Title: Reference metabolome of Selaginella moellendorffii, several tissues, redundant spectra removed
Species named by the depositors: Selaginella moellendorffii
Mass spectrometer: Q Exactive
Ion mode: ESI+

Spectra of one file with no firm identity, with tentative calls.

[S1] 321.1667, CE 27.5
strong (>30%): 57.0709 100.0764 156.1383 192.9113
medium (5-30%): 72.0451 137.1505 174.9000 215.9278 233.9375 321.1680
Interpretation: By mass alone: 156.1383 C9H18NO+, 100.0764 C5H10NO+. No formula scored well. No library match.

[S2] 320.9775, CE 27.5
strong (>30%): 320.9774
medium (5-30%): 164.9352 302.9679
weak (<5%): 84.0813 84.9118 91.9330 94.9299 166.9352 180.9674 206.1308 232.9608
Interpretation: Likely inorganic or metal-containing ion. (p = 0.65)

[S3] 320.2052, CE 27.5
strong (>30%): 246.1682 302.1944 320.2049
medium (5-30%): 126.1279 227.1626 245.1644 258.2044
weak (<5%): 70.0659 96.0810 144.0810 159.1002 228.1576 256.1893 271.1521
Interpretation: Losses from the precursor: H2O to 302.1944. By mass alone: 144.0810 C10H10N+, 126.1279 C8H16N+, 96.0810 C6H10N+. No formula scored well. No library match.

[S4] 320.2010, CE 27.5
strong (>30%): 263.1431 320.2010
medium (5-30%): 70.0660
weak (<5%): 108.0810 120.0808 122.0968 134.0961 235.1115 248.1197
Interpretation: Ion formula probably C22H26NO+. (p = 0.86).
Fragment ions: 320.2010: C22H26NO+ (precursor) | 263.1431: C19H19O+ loss of C3H7N | 235.1115: C17H15O+ loss of C5H11N | 134.0961: C9H12N+ | 122.0968: C8H12N+ | 120.0808: C8H10N+ | 108.0810: C7H10N+ | 70.0660: C4H8N+

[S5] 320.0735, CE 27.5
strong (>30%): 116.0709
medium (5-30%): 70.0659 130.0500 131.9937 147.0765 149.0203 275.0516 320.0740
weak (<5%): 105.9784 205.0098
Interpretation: Ion C11H18N3O4S2+, likely [M+H]+ of C11H17N3O4S2; structure open. Class: Carboxylic acids and derivatives. (p = 0.77).
Candidates for C11H17N3O4S2 [M+H]+, with the chance of each: NC1CSSCC(C(=O)N2CCCC2C(=O)O)NC1=O (in silico) (0.13) | not listed (0.87)
Fragment ions: 320.0740: C11H18N3O4S2+ (precursor) | 275.0516: C10H15N2O3S2+ loss of CH3NO | 205.0098: C6H9N2O2S2+ | 149.0203: C4H9N2S2+ | 147.0765: C5H11N2O3+ | 131.9937: C4H6NS2+ | 130.0500: C5H8NO3+ | 116.0709: C5H10NO2+ | 105.9784: C2H4NS2+ | 70.0659: C4H8N+

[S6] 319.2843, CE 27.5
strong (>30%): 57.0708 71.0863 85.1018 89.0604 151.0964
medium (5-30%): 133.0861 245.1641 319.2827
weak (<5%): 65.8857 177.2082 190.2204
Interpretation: [M+H]+ of C18H38O4; probably Triethylene Glycol Monododecyl Ether, CCCCCCCCCCCCOCCOCCOCCO or a near isomer. (p = 0.76).
Candidates for C18H38O4 [M+H]+, with the chance of each: Triethylene Glycol Monododecyl Ether, CCCCCCCCCCCCOCCOCCOCCO (0.76) | not listed (0.24)
Fragment ions: 319.2827: C18H39O4+ (precursor) | 151.0964: C6H15O4+ | 85.1018: C6H13+ | 71.0863: C5H11+ | 57.0708: C4H9+

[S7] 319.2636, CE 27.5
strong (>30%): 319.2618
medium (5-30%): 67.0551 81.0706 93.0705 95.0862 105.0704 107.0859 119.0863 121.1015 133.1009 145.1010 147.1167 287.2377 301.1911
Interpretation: Losses from the precursor: CH4O to 287.2377. By mass alone: 147.1167 C11H15+, 145.1010 C11H13+, 133.1009 C10H13+, 121.1015 C9H13+, 119.0863 C9H11+, 107.0859 C8H11+, 105.0704 C8H9+, 95.0862 C7H11+, 93.0705 C7H9+. No formula scored well. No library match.

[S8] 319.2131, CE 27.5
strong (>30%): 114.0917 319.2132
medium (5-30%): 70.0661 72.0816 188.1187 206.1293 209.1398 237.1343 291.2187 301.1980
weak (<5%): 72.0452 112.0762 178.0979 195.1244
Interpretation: Losses from the precursor: CO to 291.2187. By mass alone: 114.0917 C6H12NO+, 112.0762 C6H10NO+. No formula scored well. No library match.
